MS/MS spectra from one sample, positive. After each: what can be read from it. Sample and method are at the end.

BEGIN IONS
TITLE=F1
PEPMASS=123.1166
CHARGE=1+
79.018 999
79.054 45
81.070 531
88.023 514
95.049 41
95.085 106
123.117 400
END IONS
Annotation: Composition C9H15+; not identified further. Much of the strong signal is not assigned to this ion. Eluted at 4.5 min.

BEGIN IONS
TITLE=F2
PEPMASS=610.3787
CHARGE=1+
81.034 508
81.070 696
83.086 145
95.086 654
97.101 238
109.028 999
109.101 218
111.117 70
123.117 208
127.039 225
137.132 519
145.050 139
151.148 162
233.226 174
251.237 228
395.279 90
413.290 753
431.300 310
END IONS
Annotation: Ion formula probably C29H56NO12+. Eluted at 4.7 min.
Peaks:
81.034: C5H5O+
81.070: C6H9+
83.086: C6H11+
95.086: C7H11+
97.101: C7H13+
109.028: C6H5O2+
109.101: C8H13+
111.117: C8H15+
123.117: C9H15+
127.039: C6H7O3+
137.132: C10H17+
145.050: C6H9O4+
151.148: C11H19+
233.226: C17H29+
251.237: C17H31O+
413.290: C23H41O6+
431.300: C23H43O7+

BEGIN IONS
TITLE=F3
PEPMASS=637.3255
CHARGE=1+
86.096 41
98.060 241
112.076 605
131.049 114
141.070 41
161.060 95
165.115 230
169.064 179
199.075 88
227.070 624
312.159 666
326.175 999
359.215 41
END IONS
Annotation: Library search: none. Ranked ion formulas (unconfirmed): C39H45N2O6+ (93% of fragment height). Fragments with one fitting formula: 112.076 C6H10NO+, 98.060 C5H8NO+. Eluted at 4.8 min.

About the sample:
Organism: Homo sapiens
Acquired on: Q Exactive
Clinical group: no disease reported
Method: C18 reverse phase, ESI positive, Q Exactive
Extract: methanol-water (1:1)
Material: tooth powder
Dataset: phase2 1000 teeth
